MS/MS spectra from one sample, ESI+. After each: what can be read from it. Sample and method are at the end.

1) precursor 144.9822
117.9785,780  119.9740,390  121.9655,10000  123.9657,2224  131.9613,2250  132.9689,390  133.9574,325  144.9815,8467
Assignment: Likely inorganic or metal-containing ion. Confidence 0.80. tR 12.7 min.

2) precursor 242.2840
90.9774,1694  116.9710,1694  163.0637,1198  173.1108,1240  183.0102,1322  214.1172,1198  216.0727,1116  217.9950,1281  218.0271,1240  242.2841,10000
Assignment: Ion formula probably C16H36N+. Much of the strong signal is not assigned to this ion. tR 12.6 min.

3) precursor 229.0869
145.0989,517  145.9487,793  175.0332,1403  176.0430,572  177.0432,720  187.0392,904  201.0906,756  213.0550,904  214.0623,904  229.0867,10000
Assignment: Neutral losses: CO to 201.0906, C3H6 to 187.0392. Assigned ions: 213.0550 C13H9O3+, 201.0906 C13H13O2+, 187.0392 C11H7O3+. Ion formula probably C14H13O3+. tR 12.7 min.

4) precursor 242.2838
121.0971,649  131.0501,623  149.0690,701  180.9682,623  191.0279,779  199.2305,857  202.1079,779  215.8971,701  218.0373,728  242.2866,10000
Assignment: Ion formula probably C16H36N+. tR 12.5 min.

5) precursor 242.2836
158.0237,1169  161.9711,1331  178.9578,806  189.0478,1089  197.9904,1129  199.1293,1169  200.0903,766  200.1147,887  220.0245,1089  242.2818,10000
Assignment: Ion formula probably C16H36N+. tR 12.7 min.

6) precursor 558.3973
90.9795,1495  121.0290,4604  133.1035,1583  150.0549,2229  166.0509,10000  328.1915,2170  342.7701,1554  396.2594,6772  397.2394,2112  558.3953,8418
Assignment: No confident formula. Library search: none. tR 12.6 min.

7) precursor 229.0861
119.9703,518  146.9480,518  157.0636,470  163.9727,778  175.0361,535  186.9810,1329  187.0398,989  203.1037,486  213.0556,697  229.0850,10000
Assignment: Neutral losses: C3H6 to 187.0398. Peaks explained: 213.0556 C13H9O3+, 187.0398 C11H7O3+, 157.0636 C11H9O+. Ion formula probably C14H13O3+. tR 12.6 min.

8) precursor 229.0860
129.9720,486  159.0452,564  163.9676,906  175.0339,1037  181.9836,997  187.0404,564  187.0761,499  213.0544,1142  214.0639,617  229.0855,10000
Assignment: Neutral losses: C2H2O to 187.0761, C3H6 to 187.0404. Main product ions: 213.0544 C13H9O3+, 187.0404 C11H7O3+, 159.0452 C10H7O2+. Composition C14H13O3+; not identified further. tR 12.6 min.

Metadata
Organism or sample type: Citrus sinensis
Acquired on: maXis 4G
Preparation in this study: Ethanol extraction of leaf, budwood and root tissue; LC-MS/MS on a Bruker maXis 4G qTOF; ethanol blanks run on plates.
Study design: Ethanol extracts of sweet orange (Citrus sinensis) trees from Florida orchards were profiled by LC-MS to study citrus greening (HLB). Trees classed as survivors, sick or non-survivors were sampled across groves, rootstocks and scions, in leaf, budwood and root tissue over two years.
Sample metadata: strain: Hamlin scion; disease rating: 1; genotype: rootstock Swingle; extract: ethanol; setting: orchard grove; health: Survivor; material: Roots
Study: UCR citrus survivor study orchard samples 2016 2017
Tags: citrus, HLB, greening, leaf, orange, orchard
